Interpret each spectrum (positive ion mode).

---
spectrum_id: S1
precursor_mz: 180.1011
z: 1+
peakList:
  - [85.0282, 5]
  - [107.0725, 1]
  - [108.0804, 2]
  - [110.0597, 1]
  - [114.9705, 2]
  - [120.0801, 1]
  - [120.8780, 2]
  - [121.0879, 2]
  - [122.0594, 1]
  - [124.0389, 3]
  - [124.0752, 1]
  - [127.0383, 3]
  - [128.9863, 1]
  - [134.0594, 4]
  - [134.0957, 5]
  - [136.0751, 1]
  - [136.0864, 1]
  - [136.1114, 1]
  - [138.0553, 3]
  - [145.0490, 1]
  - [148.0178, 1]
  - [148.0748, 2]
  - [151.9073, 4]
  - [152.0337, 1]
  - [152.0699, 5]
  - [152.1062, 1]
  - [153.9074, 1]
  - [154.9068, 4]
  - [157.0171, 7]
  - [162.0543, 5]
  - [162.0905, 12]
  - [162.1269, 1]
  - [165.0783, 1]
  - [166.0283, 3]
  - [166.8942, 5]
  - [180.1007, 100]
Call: Low-mass fragments fit 152.1062 C9H14NO+, 152.0699 C8H10NO2+, 136.1114 C9H14N+, 136.0864 C7H10N3+, 136.0751 C8H10NO+, 134.0957 C9H12N+, 124.0752 C7H10NO+, 124.0389 C6H6NO2+, 122.0594 C7H8NO+, 120.0801 C8H10N+, 110.0597 C6H8NO+, 108.0804 C7H10N+, 85.0282 C4H5O2+. Formula: undetermined. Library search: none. Retention time: 0.7 min.

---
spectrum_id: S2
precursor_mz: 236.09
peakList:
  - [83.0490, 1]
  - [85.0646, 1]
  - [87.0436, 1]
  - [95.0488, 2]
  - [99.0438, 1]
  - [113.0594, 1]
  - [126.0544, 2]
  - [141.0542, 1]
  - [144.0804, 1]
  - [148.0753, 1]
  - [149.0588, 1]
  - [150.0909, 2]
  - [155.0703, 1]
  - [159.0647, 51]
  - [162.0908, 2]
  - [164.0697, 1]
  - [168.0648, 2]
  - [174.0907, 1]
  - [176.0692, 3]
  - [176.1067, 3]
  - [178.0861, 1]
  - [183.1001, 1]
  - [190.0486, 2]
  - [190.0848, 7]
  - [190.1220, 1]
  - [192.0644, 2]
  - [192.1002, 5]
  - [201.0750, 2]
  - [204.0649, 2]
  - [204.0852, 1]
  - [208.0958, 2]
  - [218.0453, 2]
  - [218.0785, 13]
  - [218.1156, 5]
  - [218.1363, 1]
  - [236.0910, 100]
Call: Low-mass fragments fit 159.0647 C7H11O4+. Formula: undetermined. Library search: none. Retention time: 1.1 min.

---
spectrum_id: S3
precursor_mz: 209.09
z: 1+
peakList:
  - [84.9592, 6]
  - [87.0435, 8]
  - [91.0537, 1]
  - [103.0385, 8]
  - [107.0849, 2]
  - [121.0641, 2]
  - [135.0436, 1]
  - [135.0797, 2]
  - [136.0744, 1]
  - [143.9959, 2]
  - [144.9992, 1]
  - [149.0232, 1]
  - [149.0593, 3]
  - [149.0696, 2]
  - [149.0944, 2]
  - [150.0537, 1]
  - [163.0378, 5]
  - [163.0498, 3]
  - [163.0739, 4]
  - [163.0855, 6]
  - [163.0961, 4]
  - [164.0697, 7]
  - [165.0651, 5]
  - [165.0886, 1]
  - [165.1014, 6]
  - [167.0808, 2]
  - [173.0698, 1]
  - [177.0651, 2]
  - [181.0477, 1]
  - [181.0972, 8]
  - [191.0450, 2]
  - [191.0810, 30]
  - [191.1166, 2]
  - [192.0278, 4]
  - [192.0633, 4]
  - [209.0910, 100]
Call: Low-mass fragments fit 167.0808 C8H11N2O2+, 165.1014 C9H13N2O+, 163.0961 C7H15O4+, 135.0797 C9H11O+, 121.0641 C8H9O+, 107.0849 C8H11+, 103.0385 C4H7O3+, 87.0435 C4H7O2+. Formula: undetermined. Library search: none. Retention time: 1.3 min.

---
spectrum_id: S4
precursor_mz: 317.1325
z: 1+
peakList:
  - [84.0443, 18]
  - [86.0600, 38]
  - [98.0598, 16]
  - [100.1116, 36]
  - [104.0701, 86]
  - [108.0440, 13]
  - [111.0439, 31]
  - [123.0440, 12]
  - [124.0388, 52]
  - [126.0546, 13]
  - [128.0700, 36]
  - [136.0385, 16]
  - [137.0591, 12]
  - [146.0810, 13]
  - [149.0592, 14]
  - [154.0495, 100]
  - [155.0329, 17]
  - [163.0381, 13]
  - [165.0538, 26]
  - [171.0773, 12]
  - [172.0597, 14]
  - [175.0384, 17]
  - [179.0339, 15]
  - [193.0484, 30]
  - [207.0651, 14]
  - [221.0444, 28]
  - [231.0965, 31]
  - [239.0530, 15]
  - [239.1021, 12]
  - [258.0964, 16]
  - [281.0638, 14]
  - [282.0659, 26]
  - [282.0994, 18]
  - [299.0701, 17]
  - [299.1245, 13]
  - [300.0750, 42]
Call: Low-mass fragments fit 172.0597 C7H10NO4+, 154.0495 C7H8NO3+, 146.0810 C6H12NO3+, 128.0700 C6H10NO2+, 126.0546 C6H8NO2+, 124.0388 C6H6NO2+, 123.0440 C7H7O2+, 111.0439 C6H7O2+, 108.0440 C6H6NO+, 104.0701 C4H10NO2+, 100.1116 C6H14N+, 98.0598 C5H8NO+, 86.0600 C4H8NO+, 84.0443 C4H6NO+. Formula: undetermined. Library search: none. Retention time: 1.1 min.

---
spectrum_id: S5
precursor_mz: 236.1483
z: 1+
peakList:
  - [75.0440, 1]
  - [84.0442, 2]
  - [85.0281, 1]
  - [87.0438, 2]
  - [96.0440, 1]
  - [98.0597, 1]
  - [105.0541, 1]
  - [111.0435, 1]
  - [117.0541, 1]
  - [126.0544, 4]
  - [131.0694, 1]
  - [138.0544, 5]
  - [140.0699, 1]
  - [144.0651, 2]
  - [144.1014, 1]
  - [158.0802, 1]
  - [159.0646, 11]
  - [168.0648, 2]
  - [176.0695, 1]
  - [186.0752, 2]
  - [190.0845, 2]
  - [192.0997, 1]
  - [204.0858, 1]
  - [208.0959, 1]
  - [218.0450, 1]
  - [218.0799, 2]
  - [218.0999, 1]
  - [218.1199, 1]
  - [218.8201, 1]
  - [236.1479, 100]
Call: Low-mass fragments fit 144.1014 C7H14NO2+, 131.0694 C6H11O3+, 87.0438 C4H7O2+, 75.0440 C3H7O2+. Formula: undetermined. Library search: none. Retention time: 0.8 min.

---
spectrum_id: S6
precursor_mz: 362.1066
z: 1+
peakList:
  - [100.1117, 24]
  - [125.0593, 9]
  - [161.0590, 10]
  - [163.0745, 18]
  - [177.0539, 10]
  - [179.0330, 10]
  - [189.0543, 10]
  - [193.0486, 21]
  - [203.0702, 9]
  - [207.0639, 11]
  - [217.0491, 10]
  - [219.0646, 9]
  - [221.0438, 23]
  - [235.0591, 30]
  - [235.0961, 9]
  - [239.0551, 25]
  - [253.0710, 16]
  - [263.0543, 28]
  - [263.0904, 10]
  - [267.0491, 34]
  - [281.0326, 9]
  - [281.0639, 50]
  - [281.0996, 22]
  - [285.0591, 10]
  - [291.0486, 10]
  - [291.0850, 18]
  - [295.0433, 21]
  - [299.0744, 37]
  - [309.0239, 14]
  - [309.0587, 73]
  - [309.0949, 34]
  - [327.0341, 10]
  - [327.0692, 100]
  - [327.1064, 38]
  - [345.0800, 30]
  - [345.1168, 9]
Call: Low-mass fragments fit 125.0593 C7H9O2+, 100.1117 C6H14N+. Formula: undetermined. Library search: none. Retention time: 1.1 min.

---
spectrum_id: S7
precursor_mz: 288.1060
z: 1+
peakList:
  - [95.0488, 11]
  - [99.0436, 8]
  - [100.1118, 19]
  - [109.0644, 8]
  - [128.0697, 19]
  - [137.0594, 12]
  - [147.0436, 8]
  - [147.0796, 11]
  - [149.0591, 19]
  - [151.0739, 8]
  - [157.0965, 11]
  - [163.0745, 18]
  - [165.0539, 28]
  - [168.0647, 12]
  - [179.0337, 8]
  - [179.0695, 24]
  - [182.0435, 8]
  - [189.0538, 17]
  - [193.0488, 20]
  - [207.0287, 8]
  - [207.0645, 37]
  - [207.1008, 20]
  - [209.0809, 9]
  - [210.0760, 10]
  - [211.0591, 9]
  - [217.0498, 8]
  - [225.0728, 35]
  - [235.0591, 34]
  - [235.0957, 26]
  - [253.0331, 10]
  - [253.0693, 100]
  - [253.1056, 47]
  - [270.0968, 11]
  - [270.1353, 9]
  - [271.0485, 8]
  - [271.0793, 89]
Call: Low-mass fragments fit 168.0647 C8H10NO3+, 157.0965 C7H13N2O2+, 137.0594 C8H9O2+, 128.0697 C6H10NO2+, 109.0644 C7H9O+, 100.1118 C6H14N+, 99.0436 C5H7O2+, 95.0488 C6H7O+. Formula: undetermined. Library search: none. Retention time: 1.2 min.

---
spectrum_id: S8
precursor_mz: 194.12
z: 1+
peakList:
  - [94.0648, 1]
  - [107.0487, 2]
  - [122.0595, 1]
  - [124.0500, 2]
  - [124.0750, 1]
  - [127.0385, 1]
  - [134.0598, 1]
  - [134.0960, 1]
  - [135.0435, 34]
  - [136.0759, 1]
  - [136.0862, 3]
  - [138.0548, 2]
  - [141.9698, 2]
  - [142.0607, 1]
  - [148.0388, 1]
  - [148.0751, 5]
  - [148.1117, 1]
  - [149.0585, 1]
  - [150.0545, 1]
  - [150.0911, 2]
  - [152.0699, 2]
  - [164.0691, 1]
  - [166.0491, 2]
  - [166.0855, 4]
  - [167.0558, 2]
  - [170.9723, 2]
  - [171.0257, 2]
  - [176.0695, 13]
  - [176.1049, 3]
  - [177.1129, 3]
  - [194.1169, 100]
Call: Formula: undetermined. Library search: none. Retention time: 1.0 min.

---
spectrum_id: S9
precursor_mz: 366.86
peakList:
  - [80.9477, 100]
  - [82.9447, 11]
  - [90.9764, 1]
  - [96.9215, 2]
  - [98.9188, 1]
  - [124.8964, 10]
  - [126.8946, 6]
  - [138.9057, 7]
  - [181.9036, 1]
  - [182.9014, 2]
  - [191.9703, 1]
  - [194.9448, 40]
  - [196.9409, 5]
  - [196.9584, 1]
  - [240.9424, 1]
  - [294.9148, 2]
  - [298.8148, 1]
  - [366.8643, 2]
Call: Likely inorganic or metal-containing ion. Retention time: 0.6 min.

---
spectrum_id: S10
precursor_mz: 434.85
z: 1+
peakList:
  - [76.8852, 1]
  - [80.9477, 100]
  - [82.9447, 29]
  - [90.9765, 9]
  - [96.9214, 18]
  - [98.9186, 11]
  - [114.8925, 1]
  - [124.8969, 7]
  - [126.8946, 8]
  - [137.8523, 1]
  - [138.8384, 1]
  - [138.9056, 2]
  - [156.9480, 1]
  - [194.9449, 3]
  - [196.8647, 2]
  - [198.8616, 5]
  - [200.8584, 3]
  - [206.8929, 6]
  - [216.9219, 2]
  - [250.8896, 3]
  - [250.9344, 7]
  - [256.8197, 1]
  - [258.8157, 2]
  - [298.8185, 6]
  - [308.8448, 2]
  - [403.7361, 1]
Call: Likely inorganic or metal-containing ion. Retention time: 0.6 min.

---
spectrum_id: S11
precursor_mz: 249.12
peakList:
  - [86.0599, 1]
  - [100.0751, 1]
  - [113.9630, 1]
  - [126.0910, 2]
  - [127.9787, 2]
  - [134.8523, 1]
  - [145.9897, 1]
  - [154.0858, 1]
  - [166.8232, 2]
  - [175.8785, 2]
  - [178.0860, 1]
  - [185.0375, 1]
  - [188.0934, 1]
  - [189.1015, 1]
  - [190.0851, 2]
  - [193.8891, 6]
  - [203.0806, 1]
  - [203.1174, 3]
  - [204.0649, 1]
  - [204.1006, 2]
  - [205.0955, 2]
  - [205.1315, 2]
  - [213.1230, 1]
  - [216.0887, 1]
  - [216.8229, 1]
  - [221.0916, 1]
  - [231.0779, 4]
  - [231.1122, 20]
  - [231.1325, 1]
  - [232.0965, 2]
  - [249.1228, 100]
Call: Low-mass fragments fit 126.0910 C7H12NO+, 86.0599 C4H8NO+. Formula: undetermined. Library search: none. Retention time: 0.7 min.

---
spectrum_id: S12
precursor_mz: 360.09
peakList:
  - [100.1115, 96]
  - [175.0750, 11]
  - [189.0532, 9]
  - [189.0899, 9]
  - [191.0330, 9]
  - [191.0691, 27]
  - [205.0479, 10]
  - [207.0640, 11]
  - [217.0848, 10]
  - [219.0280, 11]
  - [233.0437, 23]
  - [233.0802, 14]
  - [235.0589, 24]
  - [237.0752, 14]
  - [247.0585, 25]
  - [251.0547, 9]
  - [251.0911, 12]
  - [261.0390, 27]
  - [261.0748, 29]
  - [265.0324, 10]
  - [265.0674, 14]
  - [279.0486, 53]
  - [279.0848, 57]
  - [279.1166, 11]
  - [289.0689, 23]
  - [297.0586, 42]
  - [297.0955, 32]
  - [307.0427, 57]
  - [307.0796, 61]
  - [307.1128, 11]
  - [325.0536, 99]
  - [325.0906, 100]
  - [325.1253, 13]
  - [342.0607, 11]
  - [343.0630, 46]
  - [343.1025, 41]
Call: Low-mass fragments fit 100.1115 C6H14N+. Formula: undetermined. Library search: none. Retention time: 1.2 min.

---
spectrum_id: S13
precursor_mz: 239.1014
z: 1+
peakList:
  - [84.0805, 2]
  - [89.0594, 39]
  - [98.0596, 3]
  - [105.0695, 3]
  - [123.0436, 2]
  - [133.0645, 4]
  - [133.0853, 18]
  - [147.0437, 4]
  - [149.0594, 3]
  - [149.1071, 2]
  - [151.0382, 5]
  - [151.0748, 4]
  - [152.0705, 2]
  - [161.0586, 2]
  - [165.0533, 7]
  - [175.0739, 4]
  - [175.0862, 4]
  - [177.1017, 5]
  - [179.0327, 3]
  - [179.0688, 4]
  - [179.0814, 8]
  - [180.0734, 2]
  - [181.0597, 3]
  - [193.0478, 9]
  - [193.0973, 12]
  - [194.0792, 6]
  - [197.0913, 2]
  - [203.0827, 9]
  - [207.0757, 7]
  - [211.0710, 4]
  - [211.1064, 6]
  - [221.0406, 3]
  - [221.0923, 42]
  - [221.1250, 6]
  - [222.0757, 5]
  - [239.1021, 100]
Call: Low-mass fragments fit 152.0705 C8H10NO2+, 151.0748 C9H11O2+, 133.0853 C6H13O3+, 105.0695 C8H9+, 98.0596 C5H8NO+, 89.0594 C4H9O2+. Formula: undetermined. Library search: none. Retention time: 1.2 min.

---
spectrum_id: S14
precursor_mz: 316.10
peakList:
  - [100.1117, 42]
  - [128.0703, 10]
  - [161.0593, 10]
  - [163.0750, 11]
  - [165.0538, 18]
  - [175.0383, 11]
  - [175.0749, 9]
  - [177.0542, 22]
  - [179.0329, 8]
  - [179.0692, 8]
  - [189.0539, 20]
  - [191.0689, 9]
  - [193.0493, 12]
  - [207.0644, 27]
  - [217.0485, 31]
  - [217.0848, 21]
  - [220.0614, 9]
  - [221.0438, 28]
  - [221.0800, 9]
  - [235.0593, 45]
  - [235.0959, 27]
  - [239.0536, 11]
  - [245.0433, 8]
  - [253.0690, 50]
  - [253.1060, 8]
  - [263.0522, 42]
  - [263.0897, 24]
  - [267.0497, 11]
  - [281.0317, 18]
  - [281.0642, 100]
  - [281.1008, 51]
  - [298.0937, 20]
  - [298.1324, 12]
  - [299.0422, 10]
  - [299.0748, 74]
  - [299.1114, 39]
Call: Low-mass fragments fit 128.0703 C6H10NO2+, 100.1117 C6H14N+. Formula: undetermined. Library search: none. Retention time: 1.2 min.

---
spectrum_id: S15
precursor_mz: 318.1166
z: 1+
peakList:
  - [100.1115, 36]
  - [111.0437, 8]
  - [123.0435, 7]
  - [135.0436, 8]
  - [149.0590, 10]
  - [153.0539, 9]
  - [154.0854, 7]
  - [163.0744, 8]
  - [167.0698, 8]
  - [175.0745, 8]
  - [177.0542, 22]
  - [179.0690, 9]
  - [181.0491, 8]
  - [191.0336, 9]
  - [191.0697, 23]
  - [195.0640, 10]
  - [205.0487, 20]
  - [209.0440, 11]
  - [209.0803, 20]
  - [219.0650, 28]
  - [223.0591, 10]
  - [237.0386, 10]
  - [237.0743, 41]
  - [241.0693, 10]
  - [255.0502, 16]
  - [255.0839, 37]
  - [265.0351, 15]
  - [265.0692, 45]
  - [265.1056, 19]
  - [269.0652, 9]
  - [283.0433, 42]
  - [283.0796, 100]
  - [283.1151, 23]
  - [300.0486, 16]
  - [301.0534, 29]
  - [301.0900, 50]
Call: Low-mass fragments fit 167.0698 C9H11O3+, 154.0854 C8H12NO2+, 153.0539 C8H9O3+, 123.0435 C7H7O2+, 111.0437 C6H7O2+, 100.1115 C6H14N+. Formula: undetermined. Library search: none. Retention time: 1.3 min.

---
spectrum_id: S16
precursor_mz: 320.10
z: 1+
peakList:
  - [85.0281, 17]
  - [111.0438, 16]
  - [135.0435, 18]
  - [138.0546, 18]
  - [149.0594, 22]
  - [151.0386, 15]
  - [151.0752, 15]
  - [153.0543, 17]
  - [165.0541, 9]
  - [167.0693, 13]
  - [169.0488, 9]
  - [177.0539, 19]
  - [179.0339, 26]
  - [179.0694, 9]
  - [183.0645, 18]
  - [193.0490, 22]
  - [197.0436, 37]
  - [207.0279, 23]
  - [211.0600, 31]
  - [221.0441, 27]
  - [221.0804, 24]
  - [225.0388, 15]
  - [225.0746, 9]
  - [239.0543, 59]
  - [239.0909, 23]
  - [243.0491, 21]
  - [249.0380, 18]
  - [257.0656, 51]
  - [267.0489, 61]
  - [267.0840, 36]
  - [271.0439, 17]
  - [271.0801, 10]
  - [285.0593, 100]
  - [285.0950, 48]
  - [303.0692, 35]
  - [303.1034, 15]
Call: Low-mass fragments fit 169.0488 C8H9O4+, 153.0543 C8H9O3+, 151.0752 C9H11O2+, 138.0546 C7H8NO2+, 111.0438 C6H7O2+, 85.0281 C4H5O2+. Formula: undetermined. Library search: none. Retention time: 1.1 min.

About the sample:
Source given for the study: environmental samples
Acquired on: Q Exactive
Preparation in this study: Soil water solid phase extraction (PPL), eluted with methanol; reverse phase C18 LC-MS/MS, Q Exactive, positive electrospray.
This injection: method: C18 reverse phase, positive mode, Q Exactive; material: soil dissolved organic matter; extract: solid phase extraction (PPL), methanol
Data set: Soil DOM
Tags: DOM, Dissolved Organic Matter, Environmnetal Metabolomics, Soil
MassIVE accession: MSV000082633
